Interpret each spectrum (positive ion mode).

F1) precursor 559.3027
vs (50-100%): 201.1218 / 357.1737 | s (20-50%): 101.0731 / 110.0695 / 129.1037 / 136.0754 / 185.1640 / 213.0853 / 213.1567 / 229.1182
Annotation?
Ion formula probably C24H43N6O9+. A better scan would help confirm this. Estimated probability 0.72. Retention 199 s.
Assigned peaks: 136.0754 C8H10NO+; 229.1182 C10H17N2O4+; 357.1737 C10H25N6O8+

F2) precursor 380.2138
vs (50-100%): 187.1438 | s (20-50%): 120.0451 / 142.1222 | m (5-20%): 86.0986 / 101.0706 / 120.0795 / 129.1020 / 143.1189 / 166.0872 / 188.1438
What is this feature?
Tentatively Thr-Ile-Phe, CCC(C)C(NC(=O)C(N)C(C)O)C(=O)NC(Cc1ccccc1)C(=O)O or a related isomer (C19H29N3O5, [M+H]+). Class: Polypeptides. Estimated probability 0.52. Retention 209 s.
Chance of each structure for C19H29N3O5 [M+H]+: Thr-Ile-Phe, CCC(C)C(NC(=O)C(N)C(C)O)C(=O)NC(Cc1ccccc1)C(=O)O, p=7%; Ile-Thr-Phe, CCC(C)C(N)C(=O)NC(C(=O)NC(Cc1ccccc1)C(=O)O)C(C)O, p=5%; Leu-Thr-Phe, CC(C)CC(N)C(=O)NC(C(=O)NC(Cc1ccccc1)C(=O)O)C(C)O, p=4%; Thr-Leu-Phe, CC(C)CC(NC(=O)C(N)C(C)O)C(=O)NC(Cc1ccccc1)C(=O)O, p=4%; not listed, p=80%
Assigned peaks: 101.0706 C4H9N2O+; 120.0451 C7H6NO+; 129.1020 C6H13N2O+; 142.1222 C8H16NO+; 143.1189 C7H15N2O+; 166.0872 C9H12NO2+; 187.1438 C9H19N2O2+; 188.1438 C13H18N+

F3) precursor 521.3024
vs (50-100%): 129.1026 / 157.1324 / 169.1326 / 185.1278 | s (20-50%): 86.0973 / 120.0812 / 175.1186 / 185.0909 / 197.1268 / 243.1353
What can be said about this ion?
By mass alone: 129.1026 C6H13N2O+, 120.0812 C8H10N+, 86.0973 C5H12N+. Retention 198 s.

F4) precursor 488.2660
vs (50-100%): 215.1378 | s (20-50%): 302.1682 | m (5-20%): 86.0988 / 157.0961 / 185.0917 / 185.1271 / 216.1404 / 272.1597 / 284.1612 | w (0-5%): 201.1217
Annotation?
Likely formula C21H37N5O8 ([M+H]+, ion C21H38N5O8+). A better scan would help confirm this. Estimated probability 0.77. Retention 182 s.
Assigned peaks: 185.0917 C8H13N2O3+; 272.1597 C12H22N3O4+; 284.1612 C13H22N3O4+; 302.1682 C8H24N5O7+

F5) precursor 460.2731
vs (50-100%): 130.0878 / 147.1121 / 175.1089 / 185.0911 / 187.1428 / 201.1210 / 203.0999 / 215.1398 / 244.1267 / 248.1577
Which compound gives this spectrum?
Ion formula probably C20H38N5O7+. This ion alone may not settle the call. Estimated probability 0.58. Retention 189 s.
Assigned peaks: 147.1121 C6H15N2O2+; 185.0911 C6H11N5O2+•; 215.1398 C10H19N2O3+

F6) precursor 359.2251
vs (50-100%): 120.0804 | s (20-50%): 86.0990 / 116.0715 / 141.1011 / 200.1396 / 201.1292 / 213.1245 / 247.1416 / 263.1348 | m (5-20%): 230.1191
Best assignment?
Ion formula probably C16H31N4O5+. A better scan would help confirm this. Estimated probability 0.61. Retention 198 s.
Assigned peaks: 116.0715 C5H10NO2+; 120.0804 C8H10N+; 200.1396 C9H18N3O2+; 213.1245 C10H17N2O3+; 263.1348 C9H19N4O5+

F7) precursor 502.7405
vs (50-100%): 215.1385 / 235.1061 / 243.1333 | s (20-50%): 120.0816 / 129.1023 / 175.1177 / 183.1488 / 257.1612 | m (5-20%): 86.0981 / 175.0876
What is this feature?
By mass alone: 129.1023 C6H13N2O+, 120.0816 C8H10N+. Retention 193 s.

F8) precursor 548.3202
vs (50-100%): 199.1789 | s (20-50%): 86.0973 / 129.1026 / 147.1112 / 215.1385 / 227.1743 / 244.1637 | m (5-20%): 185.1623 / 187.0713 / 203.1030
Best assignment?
By mass alone: 129.1026 C6H13N2O+, 86.0973 C5H12N+. Retention 198 s.

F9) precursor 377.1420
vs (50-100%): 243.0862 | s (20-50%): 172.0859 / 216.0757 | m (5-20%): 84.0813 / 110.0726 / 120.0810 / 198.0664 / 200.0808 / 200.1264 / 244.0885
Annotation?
[M+H]+ of C17H20N4O6; best candidate, uncertain: Riboflavin, Cc1cc2nc3c(=O)[nH]c(=O)nc-3n(CC(O)C(O)C(O)CO)c2cc1C. Class: Pteridines and derivatives. Estimated probability 0.58. Retention 190 s.
Chance of each structure for C17H20N4O6 [M+H]+: Riboflavin, Cc1cc2nc3c(=O)[nH]c(=O)nc-3n(CC(O)C(O)C(O)CO)c2cc1C, p=58%; Cc1ccc2c(nc3c(=O)[nH]c(=O)nc-3n2CC(O)C(O)C(O)CO)c1C, p=5%; not listed, p=37%
Assigned peaks: 84.0813 C5H10N+; 120.0810 C8H10N+; 198.0664 C11H8N3O+; 243.0862 C11H15O6+

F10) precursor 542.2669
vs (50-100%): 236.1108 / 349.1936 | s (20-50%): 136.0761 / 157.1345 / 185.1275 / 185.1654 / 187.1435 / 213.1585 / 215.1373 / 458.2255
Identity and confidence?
The ion is C25H40N3O10+. A better scan would help confirm this. Retention 205 s.

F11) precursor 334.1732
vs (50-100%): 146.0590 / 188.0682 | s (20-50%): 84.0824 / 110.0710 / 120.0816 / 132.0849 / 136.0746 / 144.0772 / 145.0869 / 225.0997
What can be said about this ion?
Ion formula probably C17H24N3O4+. Retention 185 s.

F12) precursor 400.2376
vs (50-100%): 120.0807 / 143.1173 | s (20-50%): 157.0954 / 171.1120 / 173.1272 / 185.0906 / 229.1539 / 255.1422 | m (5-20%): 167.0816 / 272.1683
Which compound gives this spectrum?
By mass alone: 120.0807 C8H10N+. Retention 210 s.

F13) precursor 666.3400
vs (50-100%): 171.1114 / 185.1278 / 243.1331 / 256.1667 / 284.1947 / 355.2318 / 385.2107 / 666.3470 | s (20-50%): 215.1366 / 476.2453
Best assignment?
No confident match or formula. Retention 196 s.

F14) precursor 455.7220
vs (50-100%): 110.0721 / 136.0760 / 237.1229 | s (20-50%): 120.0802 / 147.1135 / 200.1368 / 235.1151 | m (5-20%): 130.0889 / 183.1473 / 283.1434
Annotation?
By mass alone: 136.0760 C8H10NO+, 120.0802 C8H10N+. Retention 207 s.

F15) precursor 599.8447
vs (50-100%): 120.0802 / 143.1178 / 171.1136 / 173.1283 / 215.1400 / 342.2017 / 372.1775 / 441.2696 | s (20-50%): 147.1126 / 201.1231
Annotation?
By mass alone: 147.1126 C6H15N2O2+, 120.0802 C8H10N+. Retention 209 s.

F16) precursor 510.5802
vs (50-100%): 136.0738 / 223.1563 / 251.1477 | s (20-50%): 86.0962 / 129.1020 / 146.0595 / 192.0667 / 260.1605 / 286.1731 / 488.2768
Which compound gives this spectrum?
By mass alone: 86.0962 C5H12N+. Retention 189 s.

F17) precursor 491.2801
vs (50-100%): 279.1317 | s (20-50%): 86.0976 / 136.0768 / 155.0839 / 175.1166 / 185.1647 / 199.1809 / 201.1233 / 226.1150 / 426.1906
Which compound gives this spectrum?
Unknown. Retention 196 s.

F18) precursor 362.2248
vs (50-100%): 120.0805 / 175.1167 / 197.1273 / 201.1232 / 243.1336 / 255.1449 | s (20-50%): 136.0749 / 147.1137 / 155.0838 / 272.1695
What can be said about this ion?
By mass alone: 120.0805 C8H10N+. Retention 186 s.

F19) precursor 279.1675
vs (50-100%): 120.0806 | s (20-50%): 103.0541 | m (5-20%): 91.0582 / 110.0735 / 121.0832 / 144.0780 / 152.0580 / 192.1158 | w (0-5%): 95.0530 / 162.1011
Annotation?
Likely formula C15H22N2O3 ([M+H]+, ion C15H23N2O3+). A better scan would help confirm this. Estimated probability 0.90. Retention 202 s.
Assigned peaks: 103.0541 C8H7+; 120.0806 C8H10N+

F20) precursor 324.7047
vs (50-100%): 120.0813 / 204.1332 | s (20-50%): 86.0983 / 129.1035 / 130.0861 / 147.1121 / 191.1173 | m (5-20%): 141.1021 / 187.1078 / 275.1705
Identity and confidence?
By mass alone: 120.0813 C8H10N+. Retention 195 s.

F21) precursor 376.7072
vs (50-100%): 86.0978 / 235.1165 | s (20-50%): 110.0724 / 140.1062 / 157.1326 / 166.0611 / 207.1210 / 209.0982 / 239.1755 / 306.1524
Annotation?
Unknown. Retention 205 s.

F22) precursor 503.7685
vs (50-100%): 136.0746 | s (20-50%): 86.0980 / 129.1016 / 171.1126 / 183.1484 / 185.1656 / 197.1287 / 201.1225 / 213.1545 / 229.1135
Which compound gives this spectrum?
Unknown. Retention 206 s.

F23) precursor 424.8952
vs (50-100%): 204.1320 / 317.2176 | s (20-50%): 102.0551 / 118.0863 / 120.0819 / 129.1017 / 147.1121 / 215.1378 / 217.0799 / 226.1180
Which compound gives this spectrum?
By mass alone: 147.1121 C6H15N2O2+, 118.0863 C5H12NO2+, 102.0551 C4H8NO2+. Retention 210 s.

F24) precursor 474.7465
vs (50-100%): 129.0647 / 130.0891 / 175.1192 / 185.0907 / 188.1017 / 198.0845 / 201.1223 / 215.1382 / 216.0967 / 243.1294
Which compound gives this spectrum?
Unassigned. Retention 182 s.

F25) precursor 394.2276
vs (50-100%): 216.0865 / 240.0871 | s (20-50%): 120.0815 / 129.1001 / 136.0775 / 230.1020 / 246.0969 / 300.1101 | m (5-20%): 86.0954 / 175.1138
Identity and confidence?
By mass alone: 120.0815 C8H10N+. Retention 185 s.

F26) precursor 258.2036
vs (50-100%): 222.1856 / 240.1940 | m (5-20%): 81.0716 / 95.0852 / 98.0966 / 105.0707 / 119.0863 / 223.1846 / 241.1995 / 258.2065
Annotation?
The ion is C14H28NO3+. A better scan would help confirm this. Retention 197 s.

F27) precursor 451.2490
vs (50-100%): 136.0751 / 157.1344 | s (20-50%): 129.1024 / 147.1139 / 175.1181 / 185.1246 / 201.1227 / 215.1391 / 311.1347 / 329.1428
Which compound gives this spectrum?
By mass alone: 157.1344 C8H17N2O+, 129.1024 C6H13N2O+. Retention 180 s.

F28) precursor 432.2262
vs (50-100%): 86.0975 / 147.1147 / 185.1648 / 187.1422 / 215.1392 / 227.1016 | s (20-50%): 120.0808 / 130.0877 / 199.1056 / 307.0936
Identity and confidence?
By mass alone: 120.0808 C8H10N+. Retention 188 s.

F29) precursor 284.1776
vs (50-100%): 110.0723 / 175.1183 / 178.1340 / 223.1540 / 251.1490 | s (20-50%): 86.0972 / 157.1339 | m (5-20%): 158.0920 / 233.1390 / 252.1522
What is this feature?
By mass alone: 157.1339 C8H17N2O+, 86.0972 C5H12N+. Retention 191 s.

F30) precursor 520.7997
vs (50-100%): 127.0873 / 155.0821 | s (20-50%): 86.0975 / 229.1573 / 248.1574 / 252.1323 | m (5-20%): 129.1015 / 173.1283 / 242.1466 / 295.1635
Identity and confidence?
By mass alone: 127.0873 C6H11N2O+. Retention 203 s.

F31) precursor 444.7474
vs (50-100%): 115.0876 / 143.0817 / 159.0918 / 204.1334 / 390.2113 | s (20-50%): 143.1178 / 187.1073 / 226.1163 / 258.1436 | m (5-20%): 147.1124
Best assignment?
By mass alone: 159.0918 C10H11N2+, 147.1124 C6H15N2O2+, 143.0817 C6H11N2O2+. Retention 207 s.

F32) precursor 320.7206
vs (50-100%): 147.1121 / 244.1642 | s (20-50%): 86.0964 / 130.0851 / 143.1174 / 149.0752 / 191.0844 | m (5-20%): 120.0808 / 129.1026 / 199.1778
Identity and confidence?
By mass alone: 120.0808 C8H10N+, 86.0964 C5H12N+. Retention 188 s.

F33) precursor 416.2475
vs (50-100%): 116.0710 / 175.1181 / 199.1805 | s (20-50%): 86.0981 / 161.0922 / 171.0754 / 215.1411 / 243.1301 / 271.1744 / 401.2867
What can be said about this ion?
By mass alone: 161.0922 C6H13N2O3+, 116.0710 C5H10NO2+. Retention 202 s.

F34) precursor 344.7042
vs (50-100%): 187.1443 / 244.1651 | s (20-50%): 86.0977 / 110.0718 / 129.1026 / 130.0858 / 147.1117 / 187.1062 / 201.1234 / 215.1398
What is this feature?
By mass alone: 129.1026 C6H13N2O+. Retention 181 s.

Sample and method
Organism: Mus musculus
MS platform: maXis 4G
Sample: treatment: vehicle; extract: methanol-water (7:3); material: caecum
Data set: Bile acids gavage experiment
Repository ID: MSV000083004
